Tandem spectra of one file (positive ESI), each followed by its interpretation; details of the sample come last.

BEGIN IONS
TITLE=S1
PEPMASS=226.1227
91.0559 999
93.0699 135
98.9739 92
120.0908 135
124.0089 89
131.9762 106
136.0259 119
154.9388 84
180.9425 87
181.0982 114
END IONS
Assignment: Best ion formula, uncertain: C15H16NO+. Much of the strong signal is not assigned to this ion. Eluted at 4.9 min.

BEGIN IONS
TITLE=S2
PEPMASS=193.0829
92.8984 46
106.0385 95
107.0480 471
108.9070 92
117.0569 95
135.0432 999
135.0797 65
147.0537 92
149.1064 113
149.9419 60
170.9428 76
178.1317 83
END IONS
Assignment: Best ion formula, uncertain: C9H14NaO3+. A better scan would help confirm this. Eluted at 2.7 min.

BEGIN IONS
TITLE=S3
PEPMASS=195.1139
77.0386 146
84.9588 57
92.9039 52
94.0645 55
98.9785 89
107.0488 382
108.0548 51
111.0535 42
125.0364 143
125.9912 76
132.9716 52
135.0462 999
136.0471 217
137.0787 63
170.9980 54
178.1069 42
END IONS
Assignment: The ion is C10H15N2O2+. A better scan would help confirm this. Much of the strong signal is not assigned to this ion. Eluted at 3.7 min.

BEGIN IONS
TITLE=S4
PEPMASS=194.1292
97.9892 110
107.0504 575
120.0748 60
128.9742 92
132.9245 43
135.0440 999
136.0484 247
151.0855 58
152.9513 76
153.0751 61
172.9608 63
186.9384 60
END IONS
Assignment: Best ion formula, uncertain: C10H16N3O+. This spectrum alone may not be enough to confirm it. Eluted at 3.1 min.

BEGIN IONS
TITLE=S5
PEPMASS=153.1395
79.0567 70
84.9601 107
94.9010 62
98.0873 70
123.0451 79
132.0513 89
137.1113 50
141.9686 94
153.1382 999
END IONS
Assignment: Best ion formula, uncertain: C9H17N2+. A better scan would help confirm this. Eluted at 4.6 min.

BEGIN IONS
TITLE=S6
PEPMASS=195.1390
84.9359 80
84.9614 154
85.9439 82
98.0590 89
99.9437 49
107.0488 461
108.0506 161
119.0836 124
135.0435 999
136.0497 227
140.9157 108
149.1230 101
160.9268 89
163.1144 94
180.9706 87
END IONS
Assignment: Best ion formula, uncertain: C12H19O2+. A better scan would help confirm this. Much of the strong signal is not assigned to this ion. Eluted at 4.7 min.

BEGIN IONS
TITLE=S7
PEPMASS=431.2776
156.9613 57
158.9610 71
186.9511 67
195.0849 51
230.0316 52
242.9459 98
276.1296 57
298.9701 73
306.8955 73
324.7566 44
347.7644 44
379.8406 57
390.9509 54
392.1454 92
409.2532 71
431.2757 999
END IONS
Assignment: The ion is C24H40NaO5+. A better scan would help confirm this. Eluted at 4.9 min.

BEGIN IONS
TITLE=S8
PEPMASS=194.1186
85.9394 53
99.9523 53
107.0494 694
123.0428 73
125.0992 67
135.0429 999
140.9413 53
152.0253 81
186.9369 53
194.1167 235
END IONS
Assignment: The ion is C11H16NO2+. A better scan would help confirm this. Eluted at 3.1 min.

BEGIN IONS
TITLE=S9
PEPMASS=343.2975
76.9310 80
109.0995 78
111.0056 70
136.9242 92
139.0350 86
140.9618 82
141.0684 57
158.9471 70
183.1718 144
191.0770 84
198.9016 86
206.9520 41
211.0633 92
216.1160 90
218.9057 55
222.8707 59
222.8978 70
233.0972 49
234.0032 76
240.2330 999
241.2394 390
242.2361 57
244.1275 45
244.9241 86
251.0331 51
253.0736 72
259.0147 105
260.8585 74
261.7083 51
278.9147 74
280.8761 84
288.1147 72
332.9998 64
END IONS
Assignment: Best ion formula, uncertain: C19H39N2O3+. Class: Carboxylic acids and derivatives. Estimated probability 0.68. Eluted at 4.6 min.
Peak formulas, by exact mass: 240.2330 C15H30NO+

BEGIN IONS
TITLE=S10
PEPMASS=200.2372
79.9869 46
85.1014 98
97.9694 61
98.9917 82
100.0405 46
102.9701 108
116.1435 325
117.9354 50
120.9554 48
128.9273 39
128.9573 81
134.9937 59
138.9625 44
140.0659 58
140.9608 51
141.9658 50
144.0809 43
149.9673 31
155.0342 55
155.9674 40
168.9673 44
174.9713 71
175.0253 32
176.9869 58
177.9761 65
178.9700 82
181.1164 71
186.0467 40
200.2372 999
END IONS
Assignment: The ion is C13H30N+. Eluted at 3.9 min.

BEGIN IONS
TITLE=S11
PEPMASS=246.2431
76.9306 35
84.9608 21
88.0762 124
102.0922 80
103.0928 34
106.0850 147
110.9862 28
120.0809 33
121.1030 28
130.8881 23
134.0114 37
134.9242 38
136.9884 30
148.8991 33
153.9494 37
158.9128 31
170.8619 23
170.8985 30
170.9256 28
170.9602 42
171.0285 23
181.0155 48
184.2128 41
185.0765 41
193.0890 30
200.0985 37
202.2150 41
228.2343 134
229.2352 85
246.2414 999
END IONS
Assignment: Best ion formula, uncertain: C14H32NO2+. Eluted at 3.6 min.

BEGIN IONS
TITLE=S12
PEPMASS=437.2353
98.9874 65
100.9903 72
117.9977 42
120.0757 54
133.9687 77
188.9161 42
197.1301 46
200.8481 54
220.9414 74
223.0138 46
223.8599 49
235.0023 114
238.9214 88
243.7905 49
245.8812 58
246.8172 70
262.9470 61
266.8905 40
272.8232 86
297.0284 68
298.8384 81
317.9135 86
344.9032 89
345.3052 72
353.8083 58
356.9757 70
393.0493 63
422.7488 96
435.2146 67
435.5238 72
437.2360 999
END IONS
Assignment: Best ion formula, uncertain: C19H34N4NaO6+. Another ion of the same compound would help confirm this. Eluted at 2.5 min.

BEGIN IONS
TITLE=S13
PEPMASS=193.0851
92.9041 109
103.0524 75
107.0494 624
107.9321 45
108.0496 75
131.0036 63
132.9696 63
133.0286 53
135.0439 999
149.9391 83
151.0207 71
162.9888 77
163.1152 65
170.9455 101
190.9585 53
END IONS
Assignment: C11H13O3+; most likely C11H12O3 as [M+H]+. No structure assigned. A better scan would help confirm this. Estimated probability 0.79. Eluted at 2.7 min.
Peak formulas, by exact mass: 107.0494 C7H7O+ (loss of C4H6O2); 133.0286 C8H5O2+ (loss of C3H8O); 135.0439 C8H7O2+ (loss of C3H6O)
Candidates for C11H12O3 [M+H]+, with the chance of each: 21% Piperonyl acetone, CC(=O)CCc1ccc2c(c1)OCO2; 7% 2,2-dimethyl-4H-1,3-benzodioxine-6-carbaldehyde, CC1(C)OCc2cc(C=O)ccc2O1; 72% something else

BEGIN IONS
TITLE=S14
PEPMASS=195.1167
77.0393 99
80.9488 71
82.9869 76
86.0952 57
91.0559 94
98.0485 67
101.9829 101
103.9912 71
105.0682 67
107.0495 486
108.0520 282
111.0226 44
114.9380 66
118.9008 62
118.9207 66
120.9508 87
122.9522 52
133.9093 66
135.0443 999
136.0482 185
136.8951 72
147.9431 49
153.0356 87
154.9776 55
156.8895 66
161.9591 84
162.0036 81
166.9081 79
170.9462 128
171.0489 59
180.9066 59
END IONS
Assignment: By mass alone: 77.0393 C6H5+. Eluted at 3.7 min.

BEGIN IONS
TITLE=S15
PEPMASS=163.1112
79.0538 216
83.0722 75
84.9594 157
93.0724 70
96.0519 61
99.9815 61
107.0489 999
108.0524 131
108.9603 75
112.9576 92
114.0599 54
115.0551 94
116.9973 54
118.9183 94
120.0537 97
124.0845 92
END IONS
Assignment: Best ion formula, uncertain: C11H15O+. Estimated probability 0.55. Eluted at 4.2 min.
Peak formulas, by exact mass: 79.0538 C6H7+ (loss of C5H8O); 107.0489 C7H7O+ (loss of C4H8); 115.0551 C9H7+ (loss of C2H8O)
Candidates for C11H14O [M+H]+, with the chance of each: 30% 2-polyprenylphenol, CC(C)=CCc1ccccc1O; 70% something else

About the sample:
Mass spectrometer: maXis
Method: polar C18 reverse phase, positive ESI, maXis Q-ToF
Run type: blank
Dataset: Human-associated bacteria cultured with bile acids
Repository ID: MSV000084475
